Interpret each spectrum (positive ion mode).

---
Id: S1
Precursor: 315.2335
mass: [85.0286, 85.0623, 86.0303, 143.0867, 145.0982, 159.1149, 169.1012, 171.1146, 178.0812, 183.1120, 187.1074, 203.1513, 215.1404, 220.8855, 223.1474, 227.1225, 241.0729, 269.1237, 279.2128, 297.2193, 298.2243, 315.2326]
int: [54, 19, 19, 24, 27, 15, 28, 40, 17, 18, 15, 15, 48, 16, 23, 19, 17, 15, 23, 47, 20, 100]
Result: Best ion formula, uncertain: C21H31O2+. A better scan would help confirm this. Retention time: 257 s.

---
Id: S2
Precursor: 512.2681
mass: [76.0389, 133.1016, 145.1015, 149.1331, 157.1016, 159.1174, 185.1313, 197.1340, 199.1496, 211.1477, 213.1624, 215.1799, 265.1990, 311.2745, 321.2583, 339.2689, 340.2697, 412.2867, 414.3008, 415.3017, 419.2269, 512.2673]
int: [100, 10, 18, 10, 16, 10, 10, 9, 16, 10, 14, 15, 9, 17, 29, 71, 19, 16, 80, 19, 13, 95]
ion: ["C2H6NO2+", "C10H13+", "C11H13+", "C11H17+", "C12H13+", "C12H15+", "C14H17+", null, null, "C16H19+", "C16H21+", "C16H23+", null, "C20H39S+", "C24H33+", null, null, "C23H42NO3S+ loss of C3O4", "C26H40NO3+ loss of H2O4S", null, "C23H33NO6+•", "C26H42NO7S+ precursor"]
Result: Best ion formula, uncertain: C26H42NO7S+. Retention time: 258 s.
Ranked candidates: 0.26 CC(CCC(=O)NCC(=O)O)C1CCC2C3CC=C4CC(OS(=O)(=O)O)CCC4(C)C3CCC12C as [M+H]+ | 0.05 CC(CCC(=O)NCC(=O)O)C1CCC2C3C(O)CC4CC(OS(=O)(=O)O)CCC4(C)C3CCC12C as [M+H-H2O]+ | 0.69 not listed

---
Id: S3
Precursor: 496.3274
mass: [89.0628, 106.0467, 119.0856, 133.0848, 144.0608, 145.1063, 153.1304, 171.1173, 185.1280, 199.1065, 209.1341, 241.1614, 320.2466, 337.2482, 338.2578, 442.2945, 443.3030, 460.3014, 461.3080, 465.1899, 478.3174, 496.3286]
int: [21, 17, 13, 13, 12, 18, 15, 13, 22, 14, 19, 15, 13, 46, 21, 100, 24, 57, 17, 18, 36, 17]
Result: Composition C27H46NO7+; not identified further. Retention time: 258 s.

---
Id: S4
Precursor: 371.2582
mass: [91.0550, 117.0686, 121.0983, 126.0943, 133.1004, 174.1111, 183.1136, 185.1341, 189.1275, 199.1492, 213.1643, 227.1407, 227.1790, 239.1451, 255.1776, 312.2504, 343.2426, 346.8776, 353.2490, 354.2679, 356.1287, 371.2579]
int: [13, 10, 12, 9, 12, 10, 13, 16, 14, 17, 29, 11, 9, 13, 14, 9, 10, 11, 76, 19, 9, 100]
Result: Best ion formula, uncertain: C24H35O3+. Retention time: 258 s.

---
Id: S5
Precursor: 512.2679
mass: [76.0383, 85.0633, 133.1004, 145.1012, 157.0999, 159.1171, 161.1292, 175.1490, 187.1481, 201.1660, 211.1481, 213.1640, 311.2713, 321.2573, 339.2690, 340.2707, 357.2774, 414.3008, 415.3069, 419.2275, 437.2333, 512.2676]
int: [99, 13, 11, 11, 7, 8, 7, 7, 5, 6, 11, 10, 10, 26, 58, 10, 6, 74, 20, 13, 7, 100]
ion: ["C2H6NO2+", null, "C10H13+", "C11H13+", "C12H13+", "C12H15+", null, null, "C14H19+", "C12H25S+", "C16H19+", "C16H21+", "C23H35+", "C24H33+", null, null, "C24H37O2+", "C26H40NO3+ loss of H2O4S", null, "C23H33NO6+•", "C24H37O5S+ loss of C2H5NO2", "C26H42NO7S+ precursor"]
Result: Best ion formula, uncertain: C26H42NO7S+. Class: Steroids and steroid derivatives. Retention time: 259 s.
Ranked candidates: 0.27 CC(CCC(=O)NCC(=O)O)C1CCC2C3CC=C4CC(OS(=O)(=O)O)CCC4(C)C3CCC12C as [M+H]+ | 0.05 CC(CCC(=O)NCC(=O)O)C1CCC2C3C(O)CC4CC(OS(=O)(=O)O)CCC4(C)C3CCC12C as [M+H-H2O]+ | 0.68 not listed

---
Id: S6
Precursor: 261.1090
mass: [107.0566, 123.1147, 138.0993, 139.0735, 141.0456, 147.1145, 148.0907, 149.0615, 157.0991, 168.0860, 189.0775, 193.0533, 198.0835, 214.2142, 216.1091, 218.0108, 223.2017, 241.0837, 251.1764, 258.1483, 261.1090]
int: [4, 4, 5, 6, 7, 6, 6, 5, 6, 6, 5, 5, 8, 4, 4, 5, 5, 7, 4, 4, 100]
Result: Best ion formula, uncertain: C13H18NaO4+. Another ion of the same compound would help confirm this. Retention time: 259 s.

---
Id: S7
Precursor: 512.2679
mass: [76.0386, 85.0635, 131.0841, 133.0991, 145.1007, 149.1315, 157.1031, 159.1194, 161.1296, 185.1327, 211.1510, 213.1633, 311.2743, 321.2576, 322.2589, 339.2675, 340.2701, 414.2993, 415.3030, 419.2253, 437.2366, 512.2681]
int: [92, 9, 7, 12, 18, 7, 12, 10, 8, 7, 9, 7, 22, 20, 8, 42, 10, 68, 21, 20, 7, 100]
ion: ["C2H6NO2+", null, null, null, "C11H13+", "C11H17+", null, "C9H19S+", null, "C14H17+", "C13H23S+", "C16H21+", null, "C24H33+", null, "C24H35O+", null, "C26H40NO3+ loss of H2O4S", null, "C24H35O4S+ loss of C2H7NO3", "C24H37O5S+ loss of C2H5NO2", null]
Result: Tentatively CC(CCC(=O)NCC(=O)O)C1CCC2C3CC=C4CC(OS(=O)(=O)O)CCC4(C)C3CCC12C or a related isomer (C26H41NO7S, [M+H]+). Retention time: 259 s.
Ranked candidates: 0.40 CC(CCC(=O)NCC(=O)O)C1CCC2C3CC=C4CC(OS(=O)(=O)O)CCC4(C)C3CCC12C as [M+H]+ | 0.07 CC(CCC(=O)NCC(=O)O)C1CCC2C3C(O)CC4CC(OS(=O)(=O)O)CCC4(C)C3CCC12C as [M+H-H2O]+ | 0.53 not listed

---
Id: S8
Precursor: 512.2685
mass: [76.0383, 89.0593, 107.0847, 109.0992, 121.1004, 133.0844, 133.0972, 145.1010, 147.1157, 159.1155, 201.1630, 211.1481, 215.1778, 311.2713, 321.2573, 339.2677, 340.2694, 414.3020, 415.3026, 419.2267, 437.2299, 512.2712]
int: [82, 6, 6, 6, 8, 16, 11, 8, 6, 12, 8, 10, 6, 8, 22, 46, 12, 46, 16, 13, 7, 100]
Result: By mass alone: 159.1155 C12H15+, 147.1157 C11H15+, 145.1010 C11H13+, 121.1004 C9H13+, 107.0847 C8H11+, 89.0593 C4H9O2+, 76.0383 C2H6NO2+. Retention time: 260 s.

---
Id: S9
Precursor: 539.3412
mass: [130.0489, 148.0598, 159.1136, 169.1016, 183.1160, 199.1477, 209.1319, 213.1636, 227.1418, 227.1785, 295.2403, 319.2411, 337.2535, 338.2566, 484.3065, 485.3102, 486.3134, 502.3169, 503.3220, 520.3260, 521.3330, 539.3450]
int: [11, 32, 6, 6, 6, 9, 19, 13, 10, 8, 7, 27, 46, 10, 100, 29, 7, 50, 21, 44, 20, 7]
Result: By mass alone: 169.1016 C13H13+, 130.0489 C5H8NO3+. Retention time: 261 s.

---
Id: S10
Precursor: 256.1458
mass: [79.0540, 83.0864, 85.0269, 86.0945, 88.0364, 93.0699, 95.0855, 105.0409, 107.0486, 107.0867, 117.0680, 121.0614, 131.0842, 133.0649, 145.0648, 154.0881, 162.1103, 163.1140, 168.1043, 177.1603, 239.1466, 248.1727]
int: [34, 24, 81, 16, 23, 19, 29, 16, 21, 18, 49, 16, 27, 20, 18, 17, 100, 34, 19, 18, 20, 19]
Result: By mass alone: 95.0855 C7H11+, 93.0699 C7H9+, 79.0540 C6H7+. Retention time: 262 s.

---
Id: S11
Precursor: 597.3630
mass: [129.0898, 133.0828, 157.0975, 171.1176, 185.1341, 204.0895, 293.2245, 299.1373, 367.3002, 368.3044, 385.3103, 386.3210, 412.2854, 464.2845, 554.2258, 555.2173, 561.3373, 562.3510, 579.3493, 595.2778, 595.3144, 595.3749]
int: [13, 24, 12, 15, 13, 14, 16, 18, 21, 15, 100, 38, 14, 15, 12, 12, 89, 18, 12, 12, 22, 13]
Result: Composition C32H53O10+; not identified further. A better scan would help confirm this. Retention time: 263 s.

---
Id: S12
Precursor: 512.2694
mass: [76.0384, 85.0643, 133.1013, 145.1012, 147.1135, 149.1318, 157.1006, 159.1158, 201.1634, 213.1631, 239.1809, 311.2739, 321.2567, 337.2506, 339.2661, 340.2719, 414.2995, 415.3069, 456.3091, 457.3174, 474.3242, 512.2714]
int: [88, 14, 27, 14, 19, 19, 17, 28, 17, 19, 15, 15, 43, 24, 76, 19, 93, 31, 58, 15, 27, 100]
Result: By mass alone: 159.1158 C12H15+, 157.1006 C12H13+, 149.1318 C11H17+, 145.1012 C11H13+, 133.1013 C10H13+, 76.0384 C2H6NO2+. Retention time: 263 s.

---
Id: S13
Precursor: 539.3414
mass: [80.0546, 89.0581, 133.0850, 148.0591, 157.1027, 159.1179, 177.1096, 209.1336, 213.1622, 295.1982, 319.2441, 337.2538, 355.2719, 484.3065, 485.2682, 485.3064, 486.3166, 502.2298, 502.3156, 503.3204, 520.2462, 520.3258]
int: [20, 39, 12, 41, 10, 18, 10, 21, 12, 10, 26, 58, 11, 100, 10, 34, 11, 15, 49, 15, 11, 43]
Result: Best ion formula, uncertain: C26H51O11+. Another ion of the same compound would help confirm this. Retention time: 263 s.

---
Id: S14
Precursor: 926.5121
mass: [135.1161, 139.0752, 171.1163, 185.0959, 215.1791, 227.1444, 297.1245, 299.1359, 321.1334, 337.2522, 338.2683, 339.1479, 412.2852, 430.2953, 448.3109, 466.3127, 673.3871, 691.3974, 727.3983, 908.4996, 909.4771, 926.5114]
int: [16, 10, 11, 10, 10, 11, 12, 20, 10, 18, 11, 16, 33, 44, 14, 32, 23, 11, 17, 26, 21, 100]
ion: ["C10H15+", "C8H11O2+", "C13H15+", "C13H13O+", "C16H23+", null, null, "C14H21NO6+•", "C17H21O6+", "C24H33O+", "C20H36NO3+", null, "C26H38NO3+", "C26H40NO4+", "C34H40+•", null, null, null, "C33H61NO16+•", "C47H74NO16+ loss of H2O", "C47H73O17+ loss of NH3", "C47H76NO17+ precursor"]
Result: C47H76NO17+; most likely C47H75NO17 as [M+H]+. No structure assigned. Retention time: 264 s.
Ranked candidates for C47H75NO17 [M+H]+: 0.26 Nystatin, CC1C=CC=CCCC=CC=CC=CC=CC(OC2OC(C)C(O)C(N)C2O)CC2OC(O)(CC(O)C(O)CCC(O)CC(O)CC(O)CC(=O)OC(C)C(C)C1O)CC(O)C2C(=O)O | 0.13 CC1C=CC=CCCC=CC=CC=CC=CC(OC2OC(C)C(O)C(N)C2O)CC(O)C(C(=O)O)C(O)CC(=O)CC(O)C(O)CCC(O)CC(O)CC(O)CC(=O)OC(C)C(C)C1O | 0.10 CC1C=CC=CCCC=CC=CC=CC=CCC(OC2OC(C)C(O)C(N)C2O)C2OC(O)(CC(O)C(O)CCC(O)CC(O)CC(O)CC(=O)OC(C)C(C)C1O)CC(O)C2C(=O)O | 0.09 Amphotericin A, CC1C=CC=CCCC=CC=CC=CC=CC(OC2OC(C)C(O)C(N)C2O)CC2OC(O)(CC(O)CC(O)C(O)CCC(O)CC(O)CC(=O)OC(C)C(C)C1O)CC(O)C2C(=O)O | 0.06 CC(O)C(C)C1OC(=O)CC(O)CC(O)CC(O)CCC(O)C(O)CC2(O)CC(O)C(C(=O)O)C(CC(OC3OC(C)C(O)C(N)C3O)C=CC=CC=CC=CCCC=CC=CC1C)O2 | 0.36 not listed

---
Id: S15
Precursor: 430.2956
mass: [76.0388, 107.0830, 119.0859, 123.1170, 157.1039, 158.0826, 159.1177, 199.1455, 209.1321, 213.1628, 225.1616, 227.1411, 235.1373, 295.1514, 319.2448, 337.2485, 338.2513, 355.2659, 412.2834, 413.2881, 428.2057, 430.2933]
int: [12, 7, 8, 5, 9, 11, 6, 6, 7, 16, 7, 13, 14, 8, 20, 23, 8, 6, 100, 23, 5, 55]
ion: ["C2H6NO2+", null, "C9H11+", "C9H15+", null, null, null, null, "C16H17+", "C16H21+", null, null, null, null, null, null, null, null, "C26H38NO3+ loss of H2O", null, null, "C26H40NO4+ precursor"]
Result: Composition C26H40NO4+; not identified further. A better scan would help confirm this. Retention time: 265 s.

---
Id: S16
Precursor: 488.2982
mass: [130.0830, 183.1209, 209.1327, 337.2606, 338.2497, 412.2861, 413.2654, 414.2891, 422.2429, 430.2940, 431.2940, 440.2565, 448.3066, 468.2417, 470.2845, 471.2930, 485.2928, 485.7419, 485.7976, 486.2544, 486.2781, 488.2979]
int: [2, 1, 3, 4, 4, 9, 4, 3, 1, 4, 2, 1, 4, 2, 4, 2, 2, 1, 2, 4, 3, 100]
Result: Composition C26H43NNaO6+; not identified further. Possibly formed in the source. Retention time: 265 s.

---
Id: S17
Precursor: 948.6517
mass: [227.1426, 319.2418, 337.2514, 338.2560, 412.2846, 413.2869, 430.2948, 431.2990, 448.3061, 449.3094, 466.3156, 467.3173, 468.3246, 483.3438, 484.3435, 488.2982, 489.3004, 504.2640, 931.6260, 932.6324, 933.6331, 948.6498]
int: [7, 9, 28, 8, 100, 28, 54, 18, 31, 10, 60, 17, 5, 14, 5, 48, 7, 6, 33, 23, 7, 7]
ion: ["C16H19O+", "C24H31+", "C24H33O+", null, "C26H38NO3+", null, "C26H40NO4+", null, "C26H42NO5+", null, "C26H44NO6+", null, null, null, null, null, null, "C33H34N3O2+", "C52H87N2O12+ loss of NH3", "C52H88N2O12+•", null, "C52H90N3O12+ precursor"]
Result: [2M+NH4]+ of C26H43NO6; best candidate, uncertain: glycocholic acid, CC(CCC(=O)NCC(=O)O)C1CCC2C3C(O)CC4CC(O)CCC4(C)C3CC(O)C12C. Another ion of the same compound would help confirm this. Retention time: 266 s.

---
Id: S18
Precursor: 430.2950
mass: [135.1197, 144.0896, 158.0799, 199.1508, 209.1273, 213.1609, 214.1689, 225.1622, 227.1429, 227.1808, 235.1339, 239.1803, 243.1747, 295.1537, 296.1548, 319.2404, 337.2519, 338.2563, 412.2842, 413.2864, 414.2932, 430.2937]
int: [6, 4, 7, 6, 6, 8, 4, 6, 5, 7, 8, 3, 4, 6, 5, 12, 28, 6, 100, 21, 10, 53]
ion: [null, null, "C7H12NO3+", null, null, null, null, "C17H21+", "C16H19O+", null, null, null, null, null, null, "C24H31+", "C24H33O+ loss of C2H7NO3", null, "C26H38NO3+ loss of H2O", null, null, "C26H40NO4+ precursor"]
Result: Composition C26H40NO4+; not identified further. A better scan would help confirm this. Retention time: 266 s.

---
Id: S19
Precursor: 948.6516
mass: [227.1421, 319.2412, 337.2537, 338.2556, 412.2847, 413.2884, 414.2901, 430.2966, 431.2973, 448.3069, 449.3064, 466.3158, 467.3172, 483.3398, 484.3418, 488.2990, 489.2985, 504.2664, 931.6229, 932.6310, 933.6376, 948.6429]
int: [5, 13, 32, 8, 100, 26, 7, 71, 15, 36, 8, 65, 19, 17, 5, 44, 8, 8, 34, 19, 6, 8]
ion: ["C16H19O+", "C24H31+", "C24H33O+", null, "C26H38NO3+", null, null, null, null, null, null, "C26H44NO6+", null, "C26H47N2O6+", null, "C28H42NO6+", null, null, "C52H87N2O12+ loss of NH3", "C52H88N2O12+•", null, "C52H90N3O12+ precursor"]
Result: Likely glycocholic acid, CC(CCC(=O)NCC(=O)O)C1CCC2C3C(O)CC4CC(O)CCC4(C)C3CC(O)C12C or a close isomer (C26H43NO6, [2M+NH4]+). Another ion of the same compound would help confirm this. Retention time: 267 s.

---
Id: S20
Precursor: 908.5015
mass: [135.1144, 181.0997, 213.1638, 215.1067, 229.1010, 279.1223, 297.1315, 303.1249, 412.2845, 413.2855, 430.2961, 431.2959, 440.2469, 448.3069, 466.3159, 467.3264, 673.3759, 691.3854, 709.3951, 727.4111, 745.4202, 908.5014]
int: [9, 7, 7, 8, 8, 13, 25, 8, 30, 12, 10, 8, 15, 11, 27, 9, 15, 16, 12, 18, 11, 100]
ion: [null, "C14H13+", "C16H21+", "C14H15O2+", "C18H13+", "C15H19O5+", "C15H21O6+", "C20H17NO2+•", "C26H38NO3+", null, "C26H40NO4+", null, "C19H38NO10+", "C26H42NO5+", "C26H44NO6+", null, "C34H57O13+", "C34H59O14+", "C34H61O15+", "C34H63O16+", null, "C47H74NO16+ precursor"]
Result: Composition C47H74NO16+; not identified further. Retention time: 267 s.
Ranked candidates: 0.30 Nystatin, CC1C=CC=CCCC=CC=CC=CC=CC(OC2OC(C)C(O)C(N)C2O)CC2OC(O)(CC(O)C(O)CCC(O)CC(O)CC(O)CC(=O)OC(C)C(C)C1O)CC(O)C2C(=O)O as [M+H-H2O]+ | 0.12 CC1C=CC=CC=CC=CC=CC=CC=CC(OC2OC(C)C(O)C(N)C2O)CC2OC(O)(CC(O)CC(O)C(O)CCC(O)CC(O)CC(=O)OC(C)C(C)C1)CC(O)C2C(=O)O as [M+H]+ | 0.10 CC1C=CC=CC=CC=CC=CC=CC=CC(OC2OC(C)C(O)C(N)C2O)CC2OC(O)(CCC2C(=O)O)CC(O)CC(O)C(O)CCC(O)CC(O)CC(=O)OC(C)C(C)C1O as [M+H]+ | 0.08 CC1C=CC=CC=CC=CC=CC=CC=CC(OC2OC(C)C(O)C(N)C2O)CC2OC(O)(CC(O)CC(O)CCCC(O)CC(O)CC(=O)OC(C)C(C)C1O)CC(O)C2C(=O)O as [M+H]+ | 0.06 CC1C=CC=CC=CC=CC=CC=CC=CC(OC2OC(C)C(O)C(N)C2O)CC2OC(O)(CC(O)CCCC(O)CC(O)CC(O)CC(=O)OC(C)C(C)C1O)CC(O)C2C(=O)O as [M+H]+ | 0.34 not listed

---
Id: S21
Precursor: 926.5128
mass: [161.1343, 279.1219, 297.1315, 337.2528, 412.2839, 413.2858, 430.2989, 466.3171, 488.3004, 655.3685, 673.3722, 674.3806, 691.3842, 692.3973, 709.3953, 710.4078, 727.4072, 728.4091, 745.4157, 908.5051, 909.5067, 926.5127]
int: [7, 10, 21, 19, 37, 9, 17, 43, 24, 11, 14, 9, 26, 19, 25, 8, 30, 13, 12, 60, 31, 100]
ion: [null, "C15H19O5+", "C15H21O6+", "C24H33O+", "C26H38NO3+", null, null, "C26H44NO6+", "C28H42NO6+", "C34H55O12+", null, null, "C34H59O14+", "C37H58NO11+", "C34H61O15+", "C37H60NO12+", "C34H63O16+", null, null, null, "C47H75NO16+•", "C47H76NO17+ precursor"]
Result: Composition C47H76NO17+; not identified further. Retention time: 267 s.

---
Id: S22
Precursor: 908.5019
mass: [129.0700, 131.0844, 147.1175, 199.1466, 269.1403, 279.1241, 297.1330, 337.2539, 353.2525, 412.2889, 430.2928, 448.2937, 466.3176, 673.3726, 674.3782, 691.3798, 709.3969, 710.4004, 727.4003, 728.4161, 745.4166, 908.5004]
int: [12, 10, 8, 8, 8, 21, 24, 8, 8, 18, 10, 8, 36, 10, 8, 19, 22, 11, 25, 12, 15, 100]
ion: ["C10H9+", "C10H11+", null, "C15H19+", "C17H19NO2+•", "C18H17NO2+•", "C15H21O6+", null, "C17H37O7+", "C19H42NO8+", "C26H40NO4+", "C30H40O3+•", "C26H44NO6+", null, null, null, "C34H61O15+", "C41H58O10+•", "C41H59O11+", null, null, "C47H74NO16+ precursor"]
Result: Composition C47H74NO16+; not identified further. Retention time: 268 s.
Ranked candidates: 0.30 Nystatin, CC1C=CC=CCCC=CC=CC=CC=CC(OC2OC(C)C(O)C(N)C2O)CC2OC(O)(CC(O)C(O)CCC(O)CC(O)CC(O)CC(=O)OC(C)C(C)C1O)CC(O)C2C(=O)O as [M+H-H2O]+ | 0.11 CC1C=CC=CC=CC=CC=CC=CC=CC(OC2OC(C)C(O)C(N)C2O)CC2OC(O)(CC(O)CC(O)C(O)CCC(O)CC(O)CC(=O)OC(C)C(C)C1)CC(O)C2C(=O)O as [M+H]+ | 0.06 CC1C=CC=CC=CC=CC=CC=CC=CC(OC2OC(C)C(O)C(N)C2O)CC2OC(O)(CCCC(O)C(O)CCC(O)CC(O)CC(=O)OC(C)C(C)C1O)CC(O)C2C(=O)O as [M+H]+ | 0.06 CC1C=CC=CC=CC=CC=CC=CC=CC(OC2OC(C)C(O)C(N)C2O)CC2OC(O)(CCC2C(=O)O)CC(O)CC(O)C(O)CCC(O)CC(O)CC(=O)OC(C)C(C)C1O as [M+H]+ | 0.05 CC1C=CC=CC=CC=CC=CC=CC=CC(OC2OC(C)C(O)C(N)C2O)CC2OC(O)(CC(O)CCC(O)CCC(O)CC(O)CC(=O)OC(C)C(C)C1O)CC(O)C2C(=O)O as [M+H]+ | 0.42 not listed

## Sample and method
Sample origin: Homo sapiens
Mass spectrometer: maXis
Study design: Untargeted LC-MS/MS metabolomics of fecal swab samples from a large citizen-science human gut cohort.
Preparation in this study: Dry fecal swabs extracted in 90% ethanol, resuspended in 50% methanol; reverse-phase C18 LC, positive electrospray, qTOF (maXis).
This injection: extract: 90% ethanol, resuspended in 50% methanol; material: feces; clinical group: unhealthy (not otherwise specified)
Data set: AmericanGut3K dataset
